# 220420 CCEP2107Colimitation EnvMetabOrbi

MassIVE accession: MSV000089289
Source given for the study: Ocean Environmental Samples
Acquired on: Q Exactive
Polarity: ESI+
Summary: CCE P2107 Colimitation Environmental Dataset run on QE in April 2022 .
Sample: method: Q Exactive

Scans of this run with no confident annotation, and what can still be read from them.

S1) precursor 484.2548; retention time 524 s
157.1225 (1.00) C9H17O2+
117.0548 (0.83) C5H9O3+
125.0962 (0.69) C8H13O+
97.1013 (0.44) C7H13+
89.0599 (0.31) C4H9O2+
101.0598 (0.31) C5H9O2+
139.1119 (0.24) C9H15O+
311.1679 (0.21)
133.0861 (0.20) C6H13O3+
171.1381 (0.19) C10H19O2+
435.1530 (0.19)
375.1435 (0.18)
107.0856 (0.15) C8H11+
297.1493 (0.15)
Assignment: Tentative composition C24H38NO9+.

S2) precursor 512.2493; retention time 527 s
463.2006 (1.00)
417.1919 (0.67) C23H29O7+ (loss of C2H9NO3)
445.1807 (0.67)
325.1433 (0.65)
385.1638 (0.65) C22H25O6+
431.1677 (0.64)
119.0855 (0.60) C9H11+
133.1012 (0.60) C10H13+
135.0804 (0.56) C9H11O+
271.0728 (0.56)
403.1756 (0.54) C22H27O7+
107.0857 (0.52) C8H11+
283.1338 (0.52)
171.1174 (0.51) C13H15+
Assignment: Likely formula C25H34O10 ([M+NH4]+, ion C25H38NO10+).

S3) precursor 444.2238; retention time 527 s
139.0156 (1.00)
395.1700 (0.59) C20H27O8+ (loss of CH7NO)
317.1387 (0.42) C18H21O5+
363.1437 (0.41) C19H23O7+ (loss of C2H11NO2)
335.1491 (0.37) C18H23O6+
303.1230 (0.36)
377.1592 (0.31) C20H25O7+ (loss of CH9NO2)
275.1282 (0.30)
345.1332 (0.28) C19H21O6+ (loss of C2H13NO3)
349.1652 (0.28) C19H25O6+ (loss of C2H9NO3)
257.1174 (0.28)
285.1124 (0.27)
367.1754 (0.27) C19H27O7+ (loss of C2H7NO2)
229.1230 (0.25) C15H17O2+
Assignment: Likely formula C21H30O9 ([M+NH4]+, ion C21H34NO9+).

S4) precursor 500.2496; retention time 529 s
451.2000 (1.00)
373.1651 (0.88) C21H25O6+
391.1778 (0.81)
341.1388 (0.74)
107.0856 (0.69) C8H11+
109.0651 (0.68) C7H9O+
135.0807 (0.67) C9H11O+
433.1859 (0.64) C23H29O8+ (loss of CH9NO2)
419.1684 (0.60)
133.1015 (0.58) C10H13+
359.1488 (0.58)
313.1435 (0.56)
405.1958 (0.55)
173.0966 (0.50) C12H13O+
Assignment: Likely formula C24H34O10 ([M+NH4]+, ion C24H38NO10+).

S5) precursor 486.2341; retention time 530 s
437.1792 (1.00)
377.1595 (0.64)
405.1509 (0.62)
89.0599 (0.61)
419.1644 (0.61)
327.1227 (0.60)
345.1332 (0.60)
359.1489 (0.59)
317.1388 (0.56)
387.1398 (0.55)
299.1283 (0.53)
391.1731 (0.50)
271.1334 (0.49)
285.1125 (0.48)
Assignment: Likely formula C23H32O10 ([M+NH4]+, ion C23H36NO10+).

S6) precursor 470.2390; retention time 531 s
421.1879 (1.00)
403.1736 (0.76)
343.1542 (0.71) C20H23O5+
389.1591 (0.57) C21H25O7+ (loss of C2H11NO2)
361.1649 (0.56) C20H25O6+
283.1332 (0.50)
301.1434 (0.49)
371.1491 (0.49) C21H23O6+ (loss of C2H13NO3)
311.1279 (0.48)
375.1810 (0.48) C21H27O6+ (loss of C2H9NO3)
315.1595 (0.47)
329.1386 (0.47)
297.1488 (0.46)
393.1947 (0.46)
Assignment: Likely formula C23H32O9 ([M+NH4]+, ion C23H36NO9+).

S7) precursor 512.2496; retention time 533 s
229.1433 (1.00) C12H21O4+
463.1973 (0.58) C24H31O9+ (loss of CH7NO)
385.1647 (0.48) C22H25O6+
445.1827 (0.45)
417.1899 (0.44) C23H29O7+ (loss of C2H9NO3)
325.1436 (0.35)
133.1013 (0.34) C10H13+
135.0806 (0.34) C9H11O+
107.0857 (0.32) C8H11+
119.0857 (0.31) C9H11+
109.0650 (0.31) C7H9O+
145.1015 (0.30) C11H13+
353.1380 (0.29)
161.0962 (0.29) C11H13O+
Assignment: Tentative composition C25H38NO10+.

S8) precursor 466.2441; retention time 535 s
393.0868 (1.00)
337.0241 (0.47)
184.0736 (0.29) C9H12O4+•
417.1956 (0.22)
371.1861 (0.22) C22H27O5+ (loss of C2H9NO3)
399.1808 (0.18) C23H27O6+ (loss of CH9NO2)
449.1515 (0.18)
431.2061 (0.17) C24H31O7+ (loss of H2O + NH3)
107.0857 (0.17) C8H11+
133.1014 (0.16) C10H13+
121.1013 (0.15) C9H13+
83.0493 (0.14) C5H7O+
93.0700 (0.13) C7H9+
119.0857 (0.13) C9H11+
Assignment: Tentative composition C24H36NO8+.

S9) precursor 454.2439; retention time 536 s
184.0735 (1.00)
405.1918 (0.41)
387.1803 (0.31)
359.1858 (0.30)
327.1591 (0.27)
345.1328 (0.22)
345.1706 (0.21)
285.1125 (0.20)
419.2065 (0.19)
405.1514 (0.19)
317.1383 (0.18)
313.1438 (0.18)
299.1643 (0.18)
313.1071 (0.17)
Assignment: Neutral losses: H2O + NH3 to 419.2065.

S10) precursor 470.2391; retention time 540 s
421.1879 (1.00)
343.1542 (0.74) C20H23O5+
389.1601 (0.70) C21H25O7+ (loss of C2H11NO2)
403.1706 (0.66)
301.1438 (0.64)
361.1648 (0.59) C20H25O6+
375.1803 (0.55) C21H27O6+ (loss of C2H9NO3)
241.1233 (0.55) C16H17O2+
329.1382 (0.54)
283.1331 (0.51)
371.1487 (0.49) C21H23O6+ (loss of C2H13NO3)
393.1954 (0.45)
315.1591 (0.43)
435.1994 (0.43)
Assignment: Likely formula C23H32O9 ([M+NH4]+, ion C23H36NO9+).

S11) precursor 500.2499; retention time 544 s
311.2586 (1.00) C19H35O3+
451.2013 (0.63)
89.0599 (0.53) C4H9O2+
419.1712 (0.51) C22H27O8+ (loss of C2H11NO2)
313.1439 (0.49)
239.1488 (0.47) C10H23O6+
373.1646 (0.46) C21H25O6+
107.0857 (0.46) C8H11+
145.1014 (0.41) C11H13+
391.1796 (0.40)
119.0859 (0.40) C9H11+
95.0492 (0.39) C6H7O+
133.0861 (0.39) C6H13O3+
433.1812 (0.38)
Assignment: Likely formula C24H34O10 ([M+NH4]+, ion C24H38NO10+). A better scan would help confirm this.

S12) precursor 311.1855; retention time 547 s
209.1173 (1.00) C12H17O3+
237.1122 (0.80) C13H17O4+ (loss of C4H10O)
255.1228 (0.14) C13H19O5+ (loss of C4H8)
153.0547 (0.09) C8H9O3+
293.1749 (0.07) C17H25O4+ (loss of H2O)
191.1067 (0.05) C12H15O2+
311.1861 (0.05) C17H27O5+ precursor
181.0496 (0.04) C9H9O4+
111.0441 (0.04) C6H7O2+
181.1223 (0.03)
Assignment: Likely formula C17H26O5 ([M+H]+, ion C17H27O5+).

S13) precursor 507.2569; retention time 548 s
507.2588 (1.00) C25H40NaO9+ precursor
307.2273 (0.31) C19H31O3+
139.0156 (0.22)
93.0700 (0.09) C7H9+
81.0701 (0.08) C6H9+
107.0858 (0.07) C8H11+
79.0545 (0.07) C6H7+
427.2240 (0.06)
95.0856 (0.06) C7H11+
133.1012 (0.06) C10H13+
121.1014 (0.05) C9H13+
135.0806 (0.05) C9H11O+
145.1015 (0.05) C11H13+
109.1015 (0.05) C8H13+
Assignment: A weak lead: MGMG 16:4, C25H40O9, [M+Na]+. Another ion of the same compound would help confirm this.

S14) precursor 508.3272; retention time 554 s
104.1071 (1.00) C5H14NO+
508.3275 (0.60) C28H46NO7+ precursor
132.1020 (0.20) C6H14NO2+
86.0966 (0.04)
Assignment: [M+H]+ of C28H45NO7; probably CCC=CCC=CCC=CCC=CCC=CCC(=O)OCC(O)COC(OCC[N+](C)(C)C)C(=O)[O-] or a near isomer.
Candidates for C28H45NO7 [M+H]+, with the chance of each: 0.71 CCC=CCC=CCC=CCC=CCC=CCC(=O)OCC(O)COC(OCC[N+](C)(C)C)C(=O)[O-]; 0.29 none of these

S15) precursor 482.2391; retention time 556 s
433.1823 (1.00)
107.0856 (0.77) C8H11+
373.1649 (0.62) C21H25O6+
109.1014 (0.59) C8H13+
313.1439 (0.57)
355.1541 (0.56) C21H23O5+
415.1663 (0.56)
401.1556 (0.56)
135.0807 (0.52) C9H11O+
387.1761 (0.51)
327.1594 (0.49)
95.0856 (0.49) C7H11+
405.1906 (0.49) C22H29O7+ (loss of C2H7NO2)
145.1013 (0.48) C11H13+
Assignment: Composition C24H36NO9+; not identified further. A better scan would help confirm this.

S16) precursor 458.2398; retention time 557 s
409.1883 (1.00)
331.1544 (0.81) C19H23O5+
377.1597 (0.79) C20H25O7+ (loss of C2H11NO2)
317.1386 (0.64)
349.1649 (0.64) C19H25O6+
299.1285 (0.60)
391.1724 (0.58)
359.1488 (0.58) C20H23O6+ (loss of C2H13NO3)
229.1228 (0.57) C15H17O2+
257.1179 (0.53)
107.0856 (0.52) C8H11+
271.1330 (0.52)
215.1073 (0.50) C14H15O2+
275.1284 (0.50)
Assignment: Likely formula C22H32O9 ([M+NH4]+, ion C22H36NO9+).

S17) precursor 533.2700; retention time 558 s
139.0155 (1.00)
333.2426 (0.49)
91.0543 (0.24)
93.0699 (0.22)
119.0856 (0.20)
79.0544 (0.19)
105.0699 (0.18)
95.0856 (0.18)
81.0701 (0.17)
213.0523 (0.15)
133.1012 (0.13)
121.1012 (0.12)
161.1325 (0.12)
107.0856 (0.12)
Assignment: Small ions: 161.1325 C12H17+, 133.1012 C10H13+, 121.1012 C9H13+, 119.0856 C9H11+, 107.0856 C8H11+, 105.0699 C8H9+, 95.0856 C7H11+, 93.0699 C7H9+, 91.0543 C7H7+, 81.0701 C6H9+, 79.0544 C6H7+. Formula candidates: C26H46O7PS+ (100% of fragment height).

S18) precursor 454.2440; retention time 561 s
269.2672 (1.00)
405.1915 (0.44) C22H29O7+ (loss of CH7NO)
387.1799 (0.33) C22H27O6+ (loss of CH9NO2)
327.1590 (0.32) C20H23O4+
268.2639 (0.31)
359.1854 (0.28) C21H27O5+ (loss of C2H9NO3)
239.1477 (0.28)
345.1701 (0.28) C20H25O5+
89.0598 (0.25) C4H9O2+
373.1647 (0.24) C21H25O6+ (loss of C2H11NO2)
285.1483 (0.19)
299.1643 (0.19)
313.1435 (0.18)
127.0755 (0.18) C7H11O2+
Assignment: Likely formula C23H32O8 ([M+NH4]+, ion C23H36NO8+).

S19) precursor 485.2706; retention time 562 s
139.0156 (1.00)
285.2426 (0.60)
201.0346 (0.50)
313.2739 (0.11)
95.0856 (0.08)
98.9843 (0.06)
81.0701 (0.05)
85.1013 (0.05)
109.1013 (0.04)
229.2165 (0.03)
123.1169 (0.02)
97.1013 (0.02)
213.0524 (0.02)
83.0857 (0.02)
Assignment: Small ions: 95.0856 C7H11+, 81.0701 C6H9+.

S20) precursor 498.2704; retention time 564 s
139.1119 (1.00) C9H15O+
171.1381 (0.97) C10H19O2+
117.0548 (0.96) C5H9O3+
89.0599 (0.75) C4H9O2+
133.0860 (0.48) C6H13O3+
283.1747 (0.44) C12H27O7+
121.1014 (0.36) C9H13+
311.1680 (0.29)
81.0702 (0.28) C6H9+
93.0700 (0.25) C7H9+
95.0857 (0.22) C7H11+
107.0857 (0.22) C8H11+
449.1775 (0.19)
97.0650 (0.18) C6H9O+
Assignment: Likely formula C25H36O9 ([M+NH4]+, ion C25H40NO9+). A better scan would help confirm this.

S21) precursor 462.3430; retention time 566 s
104.1071 (1.00) C5H14NO+
462.3429 (0.97) C24H48NO7+ precursor
107.0856 (0.33) C8H11+
139.0757 (0.30) C8H11O2+
119.0857 (0.28) C9H11+
109.0649 (0.27) C7H9O+
133.1014 (0.27) C10H13+
132.1022 (0.24) C6H14NO2+
135.0807 (0.24) C9H11O+
93.0701 (0.23) C7H9+
121.1013 (0.23) C9H13+
95.0493 (0.22) C6H7O+
135.1171 (0.22) C10H15+
105.0701 (0.22) C8H9+
Assignment: Tentative composition C24H48NO7+.

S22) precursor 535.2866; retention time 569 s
139.0156 (1.00)
201.0347 (0.46)
335.2585 (0.44) C21H35O3+
81.0701 (0.12) C6H9+
95.0857 (0.12) C7H11+
93.0700 (0.09) C7H9+
107.0857 (0.07) C8H11+
105.0701 (0.06) C8H9+
98.9844 (0.06)
121.1013 (0.06) C9H13+
109.1014 (0.05) C8H13+
79.0545 (0.05) C6H7+
119.0859 (0.04) C9H11+
91.0543 (0.04)
Assignment: Tentative composition C27H44NaO9+. Another ion of the same compound would help confirm this.

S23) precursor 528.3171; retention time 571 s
215.1796 (1.00) C16H23+
133.1012 (0.68) C10H13+
145.1013 (0.64) C11H13+
131.0856 (0.60) C10H11+
119.0856 (0.60) C9H11+
105.0700 (0.55) C8H9+
173.1326 (0.54) C13H17+
239.1798 (0.53) C18H23+
93.0700 (0.52) C7H9+
121.1013 (0.52) C9H13+
159.1169 (0.51) C12H15+
95.0856 (0.50) C7H11+
81.0701 (0.43) C6H9+
91.0543 (0.41) C7H7+
Assignment: Tentative composition C27H46NO9+.

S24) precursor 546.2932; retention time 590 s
285.2427 (1.00) C17H33O3+
211.2059 (0.21) C14H27O+
95.0856 (0.18) C7H11+
109.1013 (0.11) C8H13+
81.0701 (0.11) C6H9+
303.2533 (0.10) C17H35O4+
85.1014 (0.07) C6H13+
97.1013 (0.06) C7H13+
123.1169 (0.06) C9H15+
229.2165 (0.06) C14H29O2+
111.1169 (0.05) C8H15+
137.1327 (0.04)
83.0858 (0.04)
511.2581 (0.03)
Assignment: A weak lead: SQMG 14:0, C23H44O11S, [M+NH4]+.

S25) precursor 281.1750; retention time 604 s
137.0599 (1.00) C8H9O2+
249.1491 (0.49) C15H21O3+ (loss of CH4O)
267.1594 (0.42) C15H23O4+ (loss of CH2)
107.0858 (0.17) C8H11+
203.1432 (0.16) C14H19O+ (loss of C2H6O3)
81.0702 (0.14) C6H9+
119.0858 (0.12) C9H11+
221.1542 (0.12) C14H21O2+ (loss of C2H4O2)
111.0443 (0.12) C6H7O2+
213.1278 (0.12) C15H17O+ (loss of CH8O3)
95.0857 (0.11) C7H11+
185.1327 (0.11) C14H17+ (loss of C2H8O4)
225.1287 (0.11)
231.1382 (0.11) C15H19O2+ (loss of CH6O2)
Assignment: Likely formula C16H24O4 ([M+H]+, ion C16H25O4+).

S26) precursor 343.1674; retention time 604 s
115.0868 (1.00)
254.2482 (0.67)
107.0857 (0.60) C8H11+
283.1696 (0.56)
311.1648 (0.51)
205.1226 (0.40) C13H17O2+
95.0857 (0.37) C7H11+
159.1170 (0.36) C12H15+
265.1588 (0.35)
135.0806 (0.33) C9H11O+
109.1014 (0.32) C8H13+
121.1014 (0.32) C9H13+
133.1018 (0.30) C10H13+
237.1646 (0.30) C18H21+
Assignment: Tentative composition C18H28ClO4+. Another ion of the same compound would help confirm this.

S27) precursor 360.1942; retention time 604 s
107.0857 (1.00) C8H11+
121.1013 (0.93) C9H13+
163.1484 (0.77) C12H19+
109.1013 (0.59) C8H13+
135.1169 (0.50) C10H15+
219.2111 (0.43) C16H27+
95.0857 (0.40) C7H11+
307.1912 (0.34)
261.1854 (0.28) C17H25O2+ (loss of CH6ClNO2)
81.0701 (0.28) C6H9+
123.1170 (0.26) C9H15+
93.0700 (0.25) C7H9+
229.1589 (0.25) C16H21O+
149.1326 (0.25) C11H17+
Assignment: Tentative composition C18H31ClNO4+. A better scan would help confirm this.

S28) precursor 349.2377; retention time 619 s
271.2059 (1.00) C19H27O+ (loss of C2H6O3)
109.1013 (0.87) C8H13+
133.1013 (0.77) C10H13+
123.0805 (0.70) C8H11O+
107.0857 (0.65) C8H11+
161.0964 (0.60) C11H13O+
93.0700 (0.56) C7H9+
300.1686 (0.55)
119.0857 (0.51) C9H11+
121.1013 (0.50) C9H13+
299.2008 (0.49) C20H27O2+ (loss of CH6O2)
95.0856 (0.47) C7H11+
240.1468 (0.47)
233.1536 (0.44) C15H21O2+
Assignment: Likely formula C21H32O4 ([M+H]+, ion C21H33O4+).

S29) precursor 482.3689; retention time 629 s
227.2009 (1.00) C14H27O2+
89.0599 (0.21) C4H9O2+
151.0967 (0.15) C6H15O4+
319.2847 (0.11) C18H39O4+
133.0861 (0.09) C6H13O3+
95.0856 (0.05) C7H11+
107.0856 (0.04) C8H11+
157.0862 (0.04) C8H13O3+
87.0442 (0.04)
109.1014 (0.04)
81.0700 (0.03)
121.1013 (0.03)
93.0701 (0.03)
119.0857 (0.03)
Assignment: Tentatively CCCCCCCCCCCC(=O)OCCOCCOCCOCCOCCOCCO or a related isomer (C24H48O8, [M+NH4]+).
Candidates for C24H48O8 [M+NH4]+, with the chance of each: 0.55 CCCCCCCCCCCC(=O)OCCOCCOCCOCCOCCOCCO; 0.45 none of these
